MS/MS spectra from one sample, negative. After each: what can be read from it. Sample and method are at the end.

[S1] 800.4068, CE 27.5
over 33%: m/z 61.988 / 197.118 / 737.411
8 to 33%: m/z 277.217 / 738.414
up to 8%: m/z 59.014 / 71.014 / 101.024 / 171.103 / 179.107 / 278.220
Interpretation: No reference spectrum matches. Formula: undetermined. Low-mass fragments fit 71.014 C3H3O2-, 59.014 C2H3O2-.

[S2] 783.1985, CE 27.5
over 33%: m/z 159.045 [C10H7O2-] / 353.103 [C20H17O6-] / 783.199 [C34H39O21- precursor]
8 to 33%: m/z 78.959 / 96.970 / 161.061 [C10H9O2-] / 173.060 / 251.071 / 277.050 [C17H9O4-] / 295.060 / 297.076 [C17H13O5-] / 312.099 / 322.049 [C18H10O6-•] / 323.056 [C18H11O6-] / 327.124 [C19H19O5-] / 337.071 [C19H13O6-] / 338.079 [C19H14O6-•] / 351.088 [C20H15O6-] / 397.091 / 621.146 [C28H29O16- (loss of C6H10O5)] / 739.210 [C33H39O19- (loss of CO2)] / 765.188 [C34H37O20- (loss of H2O)]
Interpretation: Ion formula probably C34H39O21-.

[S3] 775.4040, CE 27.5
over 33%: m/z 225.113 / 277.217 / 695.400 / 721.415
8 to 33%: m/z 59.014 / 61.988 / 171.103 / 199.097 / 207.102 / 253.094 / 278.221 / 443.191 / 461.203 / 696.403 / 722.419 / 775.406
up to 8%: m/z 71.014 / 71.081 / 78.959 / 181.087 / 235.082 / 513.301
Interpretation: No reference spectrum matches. Formula: undetermined. Low-mass fragments fit 171.103 C9H15O3-, 71.014 C3H3O2-, 59.014 C2H3O2-.

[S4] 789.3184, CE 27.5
over 33%: m/z 59.014 [C2H3O2-] / 387.166 [C18H27O9-]
8 to 33%: m/z 71.014 [C3H3O2-] / 89.024 [C3H5O3-] / 207.103 [C12H15O3-] / 223.061 [C11H11O5-] / 388.169
up to 8%: m/z 101.024 [C4H5O3-] / 113.024 [C5H5O3-] / 163.113 [C11H15O-] / 193.050 [C10H9O4-]
Interpretation: Ion formula probably C36H53O19-.

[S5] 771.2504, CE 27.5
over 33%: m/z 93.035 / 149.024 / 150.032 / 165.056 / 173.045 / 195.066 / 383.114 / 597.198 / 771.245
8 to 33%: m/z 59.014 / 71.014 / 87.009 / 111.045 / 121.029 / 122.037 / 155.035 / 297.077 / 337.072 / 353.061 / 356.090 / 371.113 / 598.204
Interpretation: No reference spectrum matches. Formula: undetermined. Low-mass fragments fit 111.045 C6H7O2-, 93.035 C6H5O-, 87.009 C3H3O3-, 71.014 C3H3O2-, 59.014 C2H3O2-.

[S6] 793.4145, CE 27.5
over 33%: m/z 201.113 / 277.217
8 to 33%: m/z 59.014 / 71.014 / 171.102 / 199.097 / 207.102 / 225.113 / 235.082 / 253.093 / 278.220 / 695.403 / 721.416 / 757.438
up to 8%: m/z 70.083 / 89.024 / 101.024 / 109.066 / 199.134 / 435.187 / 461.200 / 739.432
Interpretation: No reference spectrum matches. Formula: undetermined. Neutral losses: HCl to 757.438. Low-mass fragments fit 101.024 C4H5O3-, 71.014 C3H3O2-, 59.014 C2H3O2-.

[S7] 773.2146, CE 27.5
over 33%: m/z 773.214 [C33H41O21- precursor]
8 to 33%: m/z 159.045 [C10H7O2-] / 269.045 [C15H9O5-] / 271.061 / 286.084 / 297.040 [C16H9O6-] / 299.093 [C17H15O5-] / 301.108 [C17H17O5-] / 327.088 [C18H15O6-] / 353.103 [C20H17O6-] / 387.109 [C20H19O8-]
up to 8%: m/z 59.014 [C2H3O2-] / 71.014 [C3H3O2-] / 87.009 [C3H3O3-] / 225.055 [C14H9O3-] / 253.050 [C15H9O4-] / 281.046 [C16H9O5-] / 284.069 [C16H12O5-•] / 285.077 [C16H13O5-] / 312.063 [C17H12O6-•] / 326.079 [C18H14O6-•] / 369.097
Interpretation: Ion formula probably C33H41O21-.

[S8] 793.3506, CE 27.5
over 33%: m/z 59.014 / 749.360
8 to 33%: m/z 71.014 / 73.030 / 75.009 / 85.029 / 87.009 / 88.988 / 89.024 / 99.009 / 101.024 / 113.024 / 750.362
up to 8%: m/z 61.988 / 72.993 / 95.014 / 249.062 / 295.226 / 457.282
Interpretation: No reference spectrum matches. Formula: undetermined. Neutral losses: CO2 to 749.360. Low-mass fragments fit 113.024 C5H5O3-, 101.024 C4H5O3-, 99.009 C4H3O3-, 89.024 C3H5O3-, 87.009 C3H3O3-, 85.029 C4H5O2-, 75.009 C2H3O3-, 73.030 C3H5O2-, 71.014 C3H3O2-, 59.014 C2H3O2-.

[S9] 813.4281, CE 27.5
over 33%: m/z 109.066 [C7H9O-] / 207.103 [C12H15O3-] / 209.118 [C12H17O3-] / 225.113 [C12H17O4-] / 309.207 [C18H29O4-] / 753.405 [C39H61O14- (loss of C2H4O2)]
8 to 33%: m/z 59.014 [C2H3O2-] / 61.988 / 71.014 [C3H3O2-] / 97.030 [C5H5O2-] / 101.024 [C4H5O3-] / 163.113 [C11H15O-] / 197.119 [C11H17O3-] / 227.129 [C12H19O4-] / 253.092 / 289.181 [C18H25O3-] / 291.197 [C18H27O3-] / 307.191 [C18H27O4-] / 461.199
up to 8%: m/z 211.133 / 235.082 [C9H15O7-] / 310.211
Interpretation: Ion formula probably C41H65O16-.

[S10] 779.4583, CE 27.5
over 33%: m/z 779.458 [C42H67O13- precursor]
8 to 33%: m/z 59.014 [C2H3O2-] / 71.014 [C3H3O2-] / 75.009 [C2H3O3-] / 85.029 [C4H5O2-] / 89.024 [C3H5O3-] / 99.009 [C4H3O3-] / 101.024 [C4H5O3-] / 113.024 [C5H5O3-]
up to 8%: m/z 57.034 [C3H5O-] / 68.998 [C3HO2-] / 72.993 [C2HO3-] / 73.029 [C3H5O2-] / 83.014 [C4H3O2-] / 87.009 [C3H3O3-] / 95.014 [C5H3O2-] / 119.035 [C4H7O4-] / 157.015 [C6H5O5-] / 161.046 [C6H9O5-] / 439.357 [C30H47O2-] / 464.167 / 509.399
Interpretation: [M-H]- of C42H68O13; a weak lead is CC1(C)CCC2(C)C(O)CC3(C)C(=CCC4C5(C)CCC(OC6OC(C(=O)O)C(O)C(O)C6OC6OC(CO)C(O)C(O)C6O)C(C)(C)C5CCC43C)C2C1 or something close to it. Class: Prenol lipids.
Candidates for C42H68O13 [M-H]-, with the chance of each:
- Azukisaponin I, CC1(C)CC(O)C2(C)CCC3(C)C(=CCC4C5(C)CCC(OC6OC(C(=O)O)C(O)C(O)C6OC6OC(CO)C(O)C(O)C6O)C(C)(C)C5CCC43C)C2C1 (0.14)
- CC1(C)CCC2(C)C(O)CC3(C)C(=CCC4C5(C)CCC(OC6OC(C(=O)O)C(O)C(O)C6OC6OC(CO)C(O)C(O)C6O)C(C)(C)C5CCC43C)C2C1 (0.07)
- none of these (0.79)

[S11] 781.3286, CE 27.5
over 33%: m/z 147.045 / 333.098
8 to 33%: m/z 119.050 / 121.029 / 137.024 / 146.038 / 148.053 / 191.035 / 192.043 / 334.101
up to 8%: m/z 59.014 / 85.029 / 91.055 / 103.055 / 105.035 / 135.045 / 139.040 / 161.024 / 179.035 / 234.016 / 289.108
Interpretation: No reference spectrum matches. Formula: undetermined. Low-mass fragments fit 139.040 C7H7O3-, 91.055 C7H7-, 85.029 C4H5O2-, 59.014 C2H3O2-.

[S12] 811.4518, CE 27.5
over 33%: m/z 80.965 [HO3S-] / 811.450 [C39H71O15S- precursor]
8 to 33%: m/z 71.014 [C3H3O2-] / 79.957 / 94.981 [CH3O3S-] / 164.986 [C4H5O5S-] / 225.007 [C6H9O7S-]
up to 8%: m/z 78.986 [CH3O2S-] / 85.029 [C4H5O2-] / 106.981 [C2H3O3S-] / 122.976 [C2H3O4S-] / 134.976 [C3H3O4S-] / 148.991 [C4H5O4S-] / 152.986 [C3H5O5S-]
Interpretation: Ion formula probably C39H71O15S-.

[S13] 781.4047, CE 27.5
over 33%: m/z 80.965 [HO3S-] / 781.405 [C37H65O15S- precursor]
8 to 33%: m/z 71.014 [C3H3O2-] / 78.959 / 78.986 [CH3O2S-] / 79.957 / 94.981 [CH3O3S-] / 134.975 [C3H3O4S-] / 164.986 [C4H5O5S-] / 225.008 [C6H9O7S-] / 763.394 [C37H63O14S- (loss of H2O)]
up to 8%: m/z 61.988 / 87.009 [C3H3O3-] / 125.025 [C6H5O3-] / 148.991 [C4H5O4S-] / 152.986 [C3H5O5S-] / 209.118 [C12H17O3-] / 255.231 / 764.395
Interpretation: Likely formula C37H66O15S ([M-H]-, ion C37H65O15S-).

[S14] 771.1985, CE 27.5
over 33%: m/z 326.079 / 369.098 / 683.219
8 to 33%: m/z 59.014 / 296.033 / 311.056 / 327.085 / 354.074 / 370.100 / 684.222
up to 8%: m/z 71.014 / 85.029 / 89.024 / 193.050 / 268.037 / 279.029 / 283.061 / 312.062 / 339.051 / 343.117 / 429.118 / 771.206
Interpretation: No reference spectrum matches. Formula: undetermined. Low-mass fragments fit 85.029 C4H5O2-, 71.014 C3H3O2-, 59.014 C2H3O2-.

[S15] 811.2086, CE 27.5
over 33%: m/z 147.045 [C9H7O2-] / 333.098 [C17H17O7-]
8 to 33%: m/z 121.029 [C7H5O2-] / 148.053 / 162.069 / 191.035 [C10H7O4-] / 192.042 / 217.123 [C14H17O2-] / 245.118 [C15H17O3-] / 261.113 [C15H17O4-] / 289.108 [C16H17O5-] / 334.101
up to 8%: m/z 105.035 [C7H5O-] / 119.050 [C8H7O-] / 137.024 [C7H5O3-] / 161.024 [C9H5O3-] / 300.027 / 315.051 [C16H11O7-] / 477.103 [C22H21O12-]
Interpretation: Ion formula probably C39H39O19-.

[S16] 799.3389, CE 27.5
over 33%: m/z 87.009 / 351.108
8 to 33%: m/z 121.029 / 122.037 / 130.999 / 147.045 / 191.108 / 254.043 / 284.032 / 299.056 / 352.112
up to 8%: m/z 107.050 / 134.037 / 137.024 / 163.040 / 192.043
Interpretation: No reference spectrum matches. Formula: undetermined. Low-mass fragments fit 107.050 C7H7O-, 87.009 C3H3O3-.

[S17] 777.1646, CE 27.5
over 33%: m/z 271.025 / 300.027 [C15H8O7-•] / 741.188 [C32H37O20- (loss of HCl)]
8 to 33%: m/z 243.029 / 255.030 / 301.033 / 742.192
up to 8%: m/z 151.004 / 272.029
Interpretation: [M+Cl]- of C32H38O20; a weak lead is Saluenin, CC1OC(OCC2OC(Oc3c(-c4ccc(O)c(O)c4)oc4cc(O)cc(O)c4c3=O)C(O)C(O)C2O)C(OC2OCC(O)C(O)C2O)C(O)C1O or something close to it. Class: Flavonoids.

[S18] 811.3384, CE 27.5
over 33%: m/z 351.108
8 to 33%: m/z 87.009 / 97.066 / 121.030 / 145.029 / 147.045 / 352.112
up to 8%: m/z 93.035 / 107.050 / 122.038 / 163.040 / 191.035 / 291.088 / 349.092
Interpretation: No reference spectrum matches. Formula: undetermined. Low-mass fragments fit 107.050 C7H7O-, 97.066 C6H9O-, 87.009 C3H3O3-.

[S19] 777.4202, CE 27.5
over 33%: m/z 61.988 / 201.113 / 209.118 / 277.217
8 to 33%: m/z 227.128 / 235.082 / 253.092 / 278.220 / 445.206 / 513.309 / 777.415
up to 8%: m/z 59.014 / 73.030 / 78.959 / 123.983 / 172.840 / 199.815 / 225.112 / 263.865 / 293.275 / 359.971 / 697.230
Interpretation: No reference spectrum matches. Formula: undetermined. Low-mass fragments fit 73.030 C3H5O2-, 59.014 C2H3O2-.

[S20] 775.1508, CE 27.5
over 33%: m/z 613.098 [C32H21O13- (loss of C6H10O5)]
8 to 33%: m/z 165.993 / 372.063 / 387.050 / 388.058 [C22H12O7-•] / 614.102 / 775.149 [C38H31O18- precursor]
up to 8%: m/z 139.006 / 150.035 / 164.986 / 165.058 / 181.017 / 343.062 [C21H11O5-] / 371.056 / 373.070 / 403.082 [C23H15O7-] / 416.053 / 565.208
Interpretation: Ion formula probably C38H31O18-.
Candidates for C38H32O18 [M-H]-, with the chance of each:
- COc1cc(-c2oc3cc(O)cc(O)c3c(=O)c2Oc2ccc(-c3oc4cc(O)cc(O)c4c(=O)c3OC3OC(CO)C(O)C(O)C3O)cc2OC)ccc1O (0.31)
- none of these (0.69)

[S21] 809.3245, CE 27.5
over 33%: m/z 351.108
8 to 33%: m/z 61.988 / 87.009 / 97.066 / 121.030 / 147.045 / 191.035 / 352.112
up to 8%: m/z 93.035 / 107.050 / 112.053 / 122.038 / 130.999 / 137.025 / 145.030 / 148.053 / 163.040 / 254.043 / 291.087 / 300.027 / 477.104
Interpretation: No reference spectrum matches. Formula: undetermined. Low-mass fragments fit 107.050 C7H7O-, 97.066 C6H9O-, 87.009 C3H3O3-.

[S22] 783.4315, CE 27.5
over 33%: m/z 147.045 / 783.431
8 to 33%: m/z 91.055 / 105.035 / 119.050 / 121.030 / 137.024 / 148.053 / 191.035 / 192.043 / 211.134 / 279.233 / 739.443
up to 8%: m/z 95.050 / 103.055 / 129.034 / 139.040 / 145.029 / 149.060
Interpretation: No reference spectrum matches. Formula: undetermined. Low-mass fragments fit 103.055 C8H7-, 95.050 C6H7O-, 91.055 C7H7-.
